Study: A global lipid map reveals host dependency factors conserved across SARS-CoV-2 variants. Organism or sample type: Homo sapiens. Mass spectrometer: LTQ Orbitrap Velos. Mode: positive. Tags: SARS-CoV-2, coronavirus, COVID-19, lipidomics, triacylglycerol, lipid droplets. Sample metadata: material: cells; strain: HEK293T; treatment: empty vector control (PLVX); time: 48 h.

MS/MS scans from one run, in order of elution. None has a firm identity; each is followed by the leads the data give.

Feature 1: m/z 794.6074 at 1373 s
95.0861 6 C7H11+
97.0654 4 C6H9O+
97.1018 4
109.1019 4
120.9669 5
121.1019 5 C9H13+
135.1177 4 C10H15+
146.9827 100 C2H5NaO4P+
164.0094 10 C2H8NNaO4P+
279.2701 21 C19H35O+
307.3015 11 C21H39O+
589.5593 19 C39H73O3+
611.5413 16
631.5700 7 C41H75O4+ (loss of C3H11NNaO3P)
653.5520 9
735.5348 76 C41H77NaO7P+ (loss of C3H9N)
794.6086 10 precursor
Result: A weak lead: PC O-36:2, C44H86NO7P, [M+Na]+. (p = 0.64)

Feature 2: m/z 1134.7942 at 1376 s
630.6663 24
792.7316 5
954.8242 5
970.1710 5
971.2216 5
971.9590 14
972.8034 11
1116.7605 100 C60H108O18+•
Result: Ion formula probably C60H112NO18+. This scan alone may not settle the call. (p = 0.75)

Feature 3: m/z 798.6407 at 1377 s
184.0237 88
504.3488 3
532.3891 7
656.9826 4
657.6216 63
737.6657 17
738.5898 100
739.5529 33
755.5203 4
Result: Ion formula probably C46H89NO7P+. This scan alone may not settle the call.

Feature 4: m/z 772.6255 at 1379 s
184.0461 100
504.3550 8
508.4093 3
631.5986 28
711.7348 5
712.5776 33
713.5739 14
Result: Ion formula probably C44H87NO7P+. This scan alone may not settle the call.

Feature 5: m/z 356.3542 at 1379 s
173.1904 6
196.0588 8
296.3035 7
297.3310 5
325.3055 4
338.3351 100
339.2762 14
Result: The ion is C22H46NO2+. Much of the strong signal is not assigned to this ion.

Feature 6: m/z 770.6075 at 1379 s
146.9826 22 C2H5NaO4P+
565.5596 31 C37H73O3+
587.5429 13
711.5342 100 C39H77NaO7P+ (loss of C3H9N)
770.6088 23 precursor
Result: Ion formula probably C42H86NNaO7P+. (p = 0.81)

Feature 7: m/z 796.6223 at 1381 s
146.9827 80 C2H5NaO4P+
591.5747 55 C39H75O3+
613.5578 25
736.5388 3
737.5499 100 C41H79NaO7P+ (loss of C3H9N)
796.6154 13 precursor
Result: Ion formula probably C44H88NNaO7P+. Class: Glycerophospholipids. (p = 0.80)

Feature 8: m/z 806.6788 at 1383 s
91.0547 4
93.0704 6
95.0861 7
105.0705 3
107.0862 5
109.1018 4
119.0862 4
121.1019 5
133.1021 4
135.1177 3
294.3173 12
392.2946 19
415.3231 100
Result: By mass alone: 121.1019 C9H13+, 95.0861 C7H11+, 93.0704 C7H9+.

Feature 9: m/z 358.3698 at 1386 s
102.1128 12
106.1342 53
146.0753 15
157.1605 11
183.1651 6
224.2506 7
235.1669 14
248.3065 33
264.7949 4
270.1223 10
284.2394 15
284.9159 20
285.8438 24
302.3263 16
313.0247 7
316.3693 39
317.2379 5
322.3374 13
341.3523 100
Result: The ion is C22H48NO2+. Much of the strong signal is not assigned to this ion.

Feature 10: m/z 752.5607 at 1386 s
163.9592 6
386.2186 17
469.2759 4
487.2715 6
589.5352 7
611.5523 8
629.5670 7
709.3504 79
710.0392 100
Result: Ion formula probably C41H80NNaO7P+. This scan alone may not settle the call. Much of the strong signal is not assigned to this ion.

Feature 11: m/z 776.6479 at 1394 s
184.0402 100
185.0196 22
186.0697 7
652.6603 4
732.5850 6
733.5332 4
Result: Ion formula probably C44H89NO7P+. What was isolated is the M+2 isotope of that ion.

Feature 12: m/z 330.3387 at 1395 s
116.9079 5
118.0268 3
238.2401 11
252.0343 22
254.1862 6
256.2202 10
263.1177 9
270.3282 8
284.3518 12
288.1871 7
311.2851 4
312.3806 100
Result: Ion formula probably C20H44NO2+. Much of the strong signal is not assigned to this ion.

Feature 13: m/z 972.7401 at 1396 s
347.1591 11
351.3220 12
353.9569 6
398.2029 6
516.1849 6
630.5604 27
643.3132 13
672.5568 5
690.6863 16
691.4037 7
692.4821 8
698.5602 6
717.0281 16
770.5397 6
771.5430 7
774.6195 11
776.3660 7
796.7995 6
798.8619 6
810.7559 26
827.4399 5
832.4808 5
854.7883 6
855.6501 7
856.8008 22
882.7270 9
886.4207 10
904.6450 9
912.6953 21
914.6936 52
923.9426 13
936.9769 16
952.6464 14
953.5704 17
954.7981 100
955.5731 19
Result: The ion is C54H102NO13+. This scan alone may not settle the call.

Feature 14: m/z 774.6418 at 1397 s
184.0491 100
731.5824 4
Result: Ion formula probably C44H89NO7P+.

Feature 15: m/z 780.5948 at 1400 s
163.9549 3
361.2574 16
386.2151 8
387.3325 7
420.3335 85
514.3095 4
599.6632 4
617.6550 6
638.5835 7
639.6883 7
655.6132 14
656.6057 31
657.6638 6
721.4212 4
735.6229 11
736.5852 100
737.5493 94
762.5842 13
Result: Ion formula probably C45H83NO7P+. This scan alone may not settle the call.

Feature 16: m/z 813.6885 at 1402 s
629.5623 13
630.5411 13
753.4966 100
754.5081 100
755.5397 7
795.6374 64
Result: The ion is C47H94N2O6P+. This scan alone may not settle the call. Much of the strong signal is not assigned to this ion.
